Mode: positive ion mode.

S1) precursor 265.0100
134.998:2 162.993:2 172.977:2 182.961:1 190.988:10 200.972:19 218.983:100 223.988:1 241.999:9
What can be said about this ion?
Reads as inorganic or metal-containing ion. tR 0.6 min.

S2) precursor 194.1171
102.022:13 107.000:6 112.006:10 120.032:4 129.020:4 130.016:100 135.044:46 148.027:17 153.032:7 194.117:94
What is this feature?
Ion formula probably C11H16NO2+. tR 0.5 min.

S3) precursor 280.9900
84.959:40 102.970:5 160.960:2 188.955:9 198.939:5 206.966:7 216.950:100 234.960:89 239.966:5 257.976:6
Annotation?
Reads as inorganic or metal-containing ion. tR 0.6 min.

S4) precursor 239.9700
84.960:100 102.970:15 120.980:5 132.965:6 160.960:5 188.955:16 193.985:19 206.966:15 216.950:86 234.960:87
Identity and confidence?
Reads as inorganic or metal-containing ion. tR 0.5 min.

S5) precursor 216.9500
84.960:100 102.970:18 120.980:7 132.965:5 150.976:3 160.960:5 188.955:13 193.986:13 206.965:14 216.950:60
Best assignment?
Reads as inorganic or metal-containing ion. tR 0.6 min.

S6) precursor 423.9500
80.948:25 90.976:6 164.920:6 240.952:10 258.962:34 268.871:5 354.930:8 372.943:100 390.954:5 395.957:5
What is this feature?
Reads as inorganic or metal-containing ion. tR 0.6 min.

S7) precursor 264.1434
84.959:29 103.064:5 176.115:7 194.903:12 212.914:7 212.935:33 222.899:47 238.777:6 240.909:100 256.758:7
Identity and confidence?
Reads as inorganic or metal-containing ion. tR 0.5 min.

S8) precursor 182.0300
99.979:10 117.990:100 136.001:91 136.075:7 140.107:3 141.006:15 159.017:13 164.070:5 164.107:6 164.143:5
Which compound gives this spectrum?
Ranked ion formulas (unconfirmed): C5H12NO2S2+ 0.10. tR 0.6 min.

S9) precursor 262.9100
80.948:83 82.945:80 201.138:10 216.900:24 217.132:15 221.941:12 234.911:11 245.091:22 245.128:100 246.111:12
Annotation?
Reads as inorganic or metal-containing ion. A better scan would help confirm this. tR 0.6 min.

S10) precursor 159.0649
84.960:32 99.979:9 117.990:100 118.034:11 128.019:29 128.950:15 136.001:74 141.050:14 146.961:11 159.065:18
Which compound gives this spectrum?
Ion formula probably C7H11O4+. A better scan would help confirm this. Some main peaks are unassigned, so the spectrum may be mixed. tR 0.5 min.

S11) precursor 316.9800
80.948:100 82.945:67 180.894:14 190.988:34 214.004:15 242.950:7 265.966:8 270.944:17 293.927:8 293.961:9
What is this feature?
Reads as inorganic or metal-containing ion. tR 0.6 min.

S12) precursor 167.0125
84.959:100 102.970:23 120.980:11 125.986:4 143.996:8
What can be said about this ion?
Reads as inorganic or metal-containing ion. tR 0.5 min.

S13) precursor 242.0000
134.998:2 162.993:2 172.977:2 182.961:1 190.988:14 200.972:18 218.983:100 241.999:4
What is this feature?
Reads as inorganic or metal-containing ion. tR 0.6 min.

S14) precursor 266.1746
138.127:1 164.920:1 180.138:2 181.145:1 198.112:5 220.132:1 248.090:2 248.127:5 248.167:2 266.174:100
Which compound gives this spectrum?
Ion formula probably C15H24NO3+. A better scan would help confirm this. tR 0.7 min.
Annotated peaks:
138.127: C9H16N+
180.138: C11H18NO+
198.112: C10H16NO3+
220.132: C13H18NO2+
266.174: C15H24NO3+ precursor

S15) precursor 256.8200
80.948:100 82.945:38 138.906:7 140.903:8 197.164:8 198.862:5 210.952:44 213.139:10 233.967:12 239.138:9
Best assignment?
Reads as inorganic or metal-containing ion. tR 0.6 min.

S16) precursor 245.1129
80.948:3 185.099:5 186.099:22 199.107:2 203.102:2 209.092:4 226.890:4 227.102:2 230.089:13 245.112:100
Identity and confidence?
Likely Palythine, COC1=C(NCC(=O)O)CC(O)(CO)CC1=N (C10H16N2O5, [M+H]+). Class: Carboxylic acids and derivatives. tR 0.8 min.
Annotated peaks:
199.107: C9H15N2O3+
203.102: C8H15N2O4+
209.092: C10H13N2O3+
227.102: C10H15N2O4+
230.089: C9H14N2O5+•
245.112: C10H17N2O5+ precursor
Structure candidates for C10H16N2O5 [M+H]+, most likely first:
Palythine, COC1=C(NCC(=O)O)CC(O)(CO)CC1=N 0.77
something else 0.23

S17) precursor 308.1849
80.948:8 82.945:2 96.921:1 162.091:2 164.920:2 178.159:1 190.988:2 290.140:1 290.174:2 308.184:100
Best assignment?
Composition C17H26NO4+; not identified further. A better scan would help confirm this. tR 0.7 min.

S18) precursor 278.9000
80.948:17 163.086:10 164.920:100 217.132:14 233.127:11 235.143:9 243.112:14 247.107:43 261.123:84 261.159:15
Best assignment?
Reads as inorganic or metal-containing ion. A better scan would help confirm this. tR 0.6 min.

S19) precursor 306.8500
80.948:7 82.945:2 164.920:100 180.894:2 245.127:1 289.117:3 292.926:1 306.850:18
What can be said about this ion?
Reads as inorganic or metal-containing ion. tR 0.8 min.

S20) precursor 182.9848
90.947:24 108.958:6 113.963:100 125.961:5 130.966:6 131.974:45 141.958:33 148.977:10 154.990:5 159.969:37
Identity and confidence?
Likely iron adduct ion: FeC5H7N2O2+. tR 0.5 min.

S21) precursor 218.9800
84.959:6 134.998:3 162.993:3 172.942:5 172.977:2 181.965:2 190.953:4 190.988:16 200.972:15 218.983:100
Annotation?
Reads as inorganic or metal-containing ion. tR 0.6 min.

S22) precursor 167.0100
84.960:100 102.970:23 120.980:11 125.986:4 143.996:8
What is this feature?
Likely calcium adduct ion: CaC3H8N2O2Na+. tR 0.7 min.

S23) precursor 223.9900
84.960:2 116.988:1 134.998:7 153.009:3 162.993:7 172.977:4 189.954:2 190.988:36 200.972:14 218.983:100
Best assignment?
Reads as metal adduct ion. tR 0.6 min.

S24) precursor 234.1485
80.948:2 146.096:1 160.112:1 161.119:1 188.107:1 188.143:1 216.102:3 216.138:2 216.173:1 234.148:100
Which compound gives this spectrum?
Composition C14H20NO2+; not identified further. tR 0.7 min.
Annotated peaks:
146.096: C10H12N+
160.112: C11H14N+
161.119: C11H15N+•
188.107: C12H14NO+
188.143: C13H18N+
216.138: C14H18NO+
234.148: C14H20NO2+ precursor

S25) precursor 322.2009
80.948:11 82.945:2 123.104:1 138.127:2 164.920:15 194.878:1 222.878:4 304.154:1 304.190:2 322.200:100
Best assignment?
Ion formula probably C18H28NO4+. A better scan would help confirm this. tR 0.7 min.

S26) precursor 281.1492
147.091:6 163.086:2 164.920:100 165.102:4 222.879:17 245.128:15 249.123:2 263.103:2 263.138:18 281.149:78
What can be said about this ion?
Composition C14H21N2O4+; not identified further. A better scan would help confirm this. tR 0.7 min.

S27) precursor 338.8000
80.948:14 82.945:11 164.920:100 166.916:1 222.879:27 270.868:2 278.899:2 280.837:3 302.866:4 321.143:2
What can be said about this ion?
Reads as inorganic or metal-containing ion. tR 0.8 min.

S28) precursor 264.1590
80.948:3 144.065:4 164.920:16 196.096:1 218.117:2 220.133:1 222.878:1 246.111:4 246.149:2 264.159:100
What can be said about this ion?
Ion formula probably C15H22NO3+. A better scan would help confirm this. tR 0.7 min.

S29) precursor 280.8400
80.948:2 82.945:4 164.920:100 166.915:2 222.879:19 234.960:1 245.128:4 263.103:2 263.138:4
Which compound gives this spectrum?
Reads as inorganic or metal-containing ion. tR 0.7 min.

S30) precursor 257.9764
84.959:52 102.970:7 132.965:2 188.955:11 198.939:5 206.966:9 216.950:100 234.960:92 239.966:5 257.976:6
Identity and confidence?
Reads as inorganic or metal-containing ion. tR 0.5 min.
